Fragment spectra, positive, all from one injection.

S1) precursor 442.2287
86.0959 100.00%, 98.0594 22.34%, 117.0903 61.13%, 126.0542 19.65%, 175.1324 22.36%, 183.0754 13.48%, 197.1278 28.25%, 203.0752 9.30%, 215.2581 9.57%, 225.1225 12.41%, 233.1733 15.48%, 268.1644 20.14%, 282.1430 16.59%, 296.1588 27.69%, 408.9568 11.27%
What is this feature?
Unknown. The spectrum may be mixed. Eluted at 4.9 min. CE 35.

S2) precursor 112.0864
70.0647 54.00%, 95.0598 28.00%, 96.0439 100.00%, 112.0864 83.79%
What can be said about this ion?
Main product ions: 95.0598 C5H7N2+, 70.0647 C4H8N+. Composition C5H10N3+; not identified further. May be an in-source fragment. Eluted at 5.0 min. CE 35.

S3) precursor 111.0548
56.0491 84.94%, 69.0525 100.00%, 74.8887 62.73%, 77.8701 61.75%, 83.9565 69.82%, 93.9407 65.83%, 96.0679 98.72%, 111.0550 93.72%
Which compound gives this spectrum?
Composition C5H7N2O+; not identified further. This scan alone may not settle the call. The spectrum may be mixed. Eluted at 5.0 min. CE 35.

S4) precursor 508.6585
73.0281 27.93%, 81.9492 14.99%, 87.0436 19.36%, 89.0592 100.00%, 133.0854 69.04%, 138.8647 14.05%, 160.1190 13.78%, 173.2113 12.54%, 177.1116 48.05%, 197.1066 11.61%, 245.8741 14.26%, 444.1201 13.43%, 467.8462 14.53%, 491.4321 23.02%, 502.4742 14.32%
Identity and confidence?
Unassigned. The spectrum may be mixed. Eluted at 5.0 min. CE 35.

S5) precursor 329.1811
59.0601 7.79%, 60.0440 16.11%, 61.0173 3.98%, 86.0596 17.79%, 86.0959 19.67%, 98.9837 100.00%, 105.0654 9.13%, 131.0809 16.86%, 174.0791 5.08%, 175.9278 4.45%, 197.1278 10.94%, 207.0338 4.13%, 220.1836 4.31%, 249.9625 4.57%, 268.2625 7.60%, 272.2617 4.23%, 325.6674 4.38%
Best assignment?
Composition C14H25N4O5+; not identified further. This scan alone may not settle the call. Much of the strong signal is not assigned to this ion. Eluted at 5.1 min. CE 35.

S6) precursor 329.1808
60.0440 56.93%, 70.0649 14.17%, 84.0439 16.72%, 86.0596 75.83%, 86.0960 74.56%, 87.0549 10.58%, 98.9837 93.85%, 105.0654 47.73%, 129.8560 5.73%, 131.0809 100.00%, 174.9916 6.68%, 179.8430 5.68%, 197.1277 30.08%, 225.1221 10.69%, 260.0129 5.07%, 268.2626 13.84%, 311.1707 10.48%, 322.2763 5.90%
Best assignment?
Ion C14H25N4O5+, likely [M+H]+ of C14H24N4O5; structure open. Eluted at 5.0 min. CE 35.

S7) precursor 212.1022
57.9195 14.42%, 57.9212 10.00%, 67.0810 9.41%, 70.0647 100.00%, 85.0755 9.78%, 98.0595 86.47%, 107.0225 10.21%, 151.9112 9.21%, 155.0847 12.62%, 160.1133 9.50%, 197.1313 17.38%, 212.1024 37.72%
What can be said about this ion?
Ion C9H14N3O3+, likely [M+H]+ of C9H13N3O3; structure open. This scan alone may not settle the call. Eluted at 4.9 min. CE 35.

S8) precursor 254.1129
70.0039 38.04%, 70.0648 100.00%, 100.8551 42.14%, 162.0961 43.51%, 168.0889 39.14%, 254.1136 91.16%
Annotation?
Composition C11H16N3O4+; not identified further. This scan alone may not settle the call. Eluted at 5.0 min. CE 35.

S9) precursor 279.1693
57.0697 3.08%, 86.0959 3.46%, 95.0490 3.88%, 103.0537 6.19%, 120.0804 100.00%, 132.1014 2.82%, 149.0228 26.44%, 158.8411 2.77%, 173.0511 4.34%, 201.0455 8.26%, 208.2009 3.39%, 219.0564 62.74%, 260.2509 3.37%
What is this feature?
Best ion formula, uncertain: C15H23N2O3+. The spectrum may be mixed. Eluted at 4.9 min. CE 35.

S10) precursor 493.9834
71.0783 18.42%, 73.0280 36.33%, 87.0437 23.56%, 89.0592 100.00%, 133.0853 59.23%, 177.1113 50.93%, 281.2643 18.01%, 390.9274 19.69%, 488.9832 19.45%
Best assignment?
Not annotated. The spectrum may be mixed. Eluted at 5.0 min. CE 35.

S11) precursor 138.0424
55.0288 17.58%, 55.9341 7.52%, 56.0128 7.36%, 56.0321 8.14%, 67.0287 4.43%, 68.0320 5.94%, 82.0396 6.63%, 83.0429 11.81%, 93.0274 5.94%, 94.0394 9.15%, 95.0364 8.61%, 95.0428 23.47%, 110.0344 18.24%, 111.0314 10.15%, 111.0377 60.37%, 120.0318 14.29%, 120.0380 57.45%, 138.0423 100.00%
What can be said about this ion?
No annotation. The spectrum may be mixed. Eluted at 5.1 min. CE 35.

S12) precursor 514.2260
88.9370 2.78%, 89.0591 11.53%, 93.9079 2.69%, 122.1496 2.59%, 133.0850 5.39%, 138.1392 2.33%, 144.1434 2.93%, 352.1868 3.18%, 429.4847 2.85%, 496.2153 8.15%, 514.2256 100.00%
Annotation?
Best ion formula, uncertain: C23H33N5NaO7+. This scan alone may not settle the call. The spectrum may be mixed. Eluted at 5.1 min. CE 35.

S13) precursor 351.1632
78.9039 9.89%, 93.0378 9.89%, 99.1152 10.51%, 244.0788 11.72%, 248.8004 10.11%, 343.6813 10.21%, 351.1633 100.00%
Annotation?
Composition C14H24N4NaO5+; not identified further. This ion alone may not settle the call. Eluted at 5.1 min. CE 35.

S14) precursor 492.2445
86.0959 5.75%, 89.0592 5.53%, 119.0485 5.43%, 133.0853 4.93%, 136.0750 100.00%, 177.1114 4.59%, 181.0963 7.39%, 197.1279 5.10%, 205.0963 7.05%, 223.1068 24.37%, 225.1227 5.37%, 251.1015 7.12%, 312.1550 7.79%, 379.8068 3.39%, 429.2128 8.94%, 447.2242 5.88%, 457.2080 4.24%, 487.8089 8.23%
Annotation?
Ion C23H34N5O7+, likely [M+H]+ of C23H33N5O7; structure open. Likely class: Polypeptides. Eluted at 5.0 min. CE 35.
Possible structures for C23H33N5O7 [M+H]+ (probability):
CC(C)CC(NC(=O)C1CCC(=O)N1)C(=O)NC(CO)C(=O)NC(Cc1ccc(O)cc1)C(N)=O (in silico) (14%)
other (86%)

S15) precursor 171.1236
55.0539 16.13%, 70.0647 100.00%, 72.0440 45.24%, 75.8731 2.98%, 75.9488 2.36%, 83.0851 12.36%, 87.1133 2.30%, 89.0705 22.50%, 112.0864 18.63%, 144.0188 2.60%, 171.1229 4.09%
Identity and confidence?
Fragments: 89.0705 C3H9N2O+, 72.0440 C3H6NO+, 70.0647 C4H8N+. Ion C7H15N4O+, likely [M+H]+ of C7H14N4O; structure open. The spectrum may be mixed. Eluted at 5.0 min. CE 35.
Possible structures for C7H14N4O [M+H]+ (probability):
CC(=O)NC1CCCN1C(=N)N (in silico) (14%)
CC(=O)NCCC1CN=C(N)N1 (6%)
CNC(=O)C1CCCN1C(=N)N (in silico) (3%)
N=C(N)N1CCCC1CC(N)=O (in silico) (3%)
other (74%)

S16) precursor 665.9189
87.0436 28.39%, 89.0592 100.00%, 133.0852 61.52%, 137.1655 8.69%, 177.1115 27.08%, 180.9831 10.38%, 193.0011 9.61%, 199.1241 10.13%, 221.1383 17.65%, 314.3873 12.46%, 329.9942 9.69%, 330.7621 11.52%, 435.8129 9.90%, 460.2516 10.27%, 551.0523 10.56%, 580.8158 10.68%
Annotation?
Unknown. The spectrum may be mixed. Eluted at 5.1 min. CE 35.

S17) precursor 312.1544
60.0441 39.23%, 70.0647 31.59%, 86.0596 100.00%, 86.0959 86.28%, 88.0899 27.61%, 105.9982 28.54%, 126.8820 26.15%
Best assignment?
Peaks explained: 86.0959 C5H12N+, 86.0596 C4H8NO+, 60.0441 C2H6NO+. Best ion formula, uncertain: C14H22N3O5+. Eluted at 5.0 min. CE 35.

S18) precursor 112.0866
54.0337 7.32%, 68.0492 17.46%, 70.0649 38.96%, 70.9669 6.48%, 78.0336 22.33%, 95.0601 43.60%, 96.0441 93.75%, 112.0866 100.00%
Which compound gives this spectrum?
Fragments: 95.0601 C5H7N2+, 70.0649 C4H8N+, 68.0492 C4H6N+, 54.0337 C3H4N+. Composition C5H10N3+; not identified further. May be an in-source fragment. Eluted at 4.9 min. CE 35.

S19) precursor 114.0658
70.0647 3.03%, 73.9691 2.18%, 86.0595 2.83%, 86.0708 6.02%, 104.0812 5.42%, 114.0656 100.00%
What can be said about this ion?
Composition C4H8N3O+; not identified further. May be an in-source fragment. Eluted at 5.1 min. CE 35.

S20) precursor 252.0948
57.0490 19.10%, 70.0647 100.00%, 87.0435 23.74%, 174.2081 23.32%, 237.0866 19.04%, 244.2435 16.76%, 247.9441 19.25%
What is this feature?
Formula candidates: C9H15N3NaO4+, score 0.13. Eluted at 5.0 min. CE 35.

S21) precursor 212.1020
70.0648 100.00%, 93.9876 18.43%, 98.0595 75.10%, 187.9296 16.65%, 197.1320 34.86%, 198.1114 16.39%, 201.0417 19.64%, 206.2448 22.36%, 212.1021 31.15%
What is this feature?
Composition C9H14N3O3+; not identified further. This scan alone may not settle the call. Eluted at 5.0 min. CE 35.

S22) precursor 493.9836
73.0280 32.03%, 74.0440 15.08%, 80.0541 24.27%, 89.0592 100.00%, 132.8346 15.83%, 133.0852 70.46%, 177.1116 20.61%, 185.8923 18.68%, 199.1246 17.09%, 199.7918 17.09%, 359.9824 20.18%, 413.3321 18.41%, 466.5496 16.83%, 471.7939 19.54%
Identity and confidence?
Unknown. The spectrum may be mixed. Eluted at 5.0 min. CE 35.

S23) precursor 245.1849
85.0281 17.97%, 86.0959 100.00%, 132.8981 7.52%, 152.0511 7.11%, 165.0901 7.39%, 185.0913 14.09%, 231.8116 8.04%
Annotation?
Peaks explained: 86.0959 C5H12N+, 85.0281 C4H5O2+. Ion C12H25N2O3+, likely [M+H]+ of C12H24N2O3; structure open. The spectrum may be mixed. Eluted at 5.0 min. CE 35.
Possible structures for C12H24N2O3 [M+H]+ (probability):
Leucylleucine, CC(C)CC(N)C(=O)NC(CC(C)C)C(=O)O (35%)
other (65%)

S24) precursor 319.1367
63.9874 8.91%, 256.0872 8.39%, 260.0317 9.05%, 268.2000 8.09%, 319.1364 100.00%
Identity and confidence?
Composition C13H20N4NaO4+; not identified further. This ion alone may not settle the call. Eluted at 5.1 min. CE 35.

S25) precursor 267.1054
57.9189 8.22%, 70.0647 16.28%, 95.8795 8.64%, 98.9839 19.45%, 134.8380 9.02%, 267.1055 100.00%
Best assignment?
Best ion formula, uncertain: C9H16N4NaO4+. This ion alone may not settle the call. Eluted at 5.0 min. CE 35.

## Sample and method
Sample origin: Homo sapiens
Mass spectrometer: Obitrap ID-X Tribrid
Decomposition stage: Fresh
Clinical group: deceased body donor
Time: 2-10 days (fresh, pre-placement)
Material: tibial bone
Method: HILIC, positive ESI, metabolomics
Dataset: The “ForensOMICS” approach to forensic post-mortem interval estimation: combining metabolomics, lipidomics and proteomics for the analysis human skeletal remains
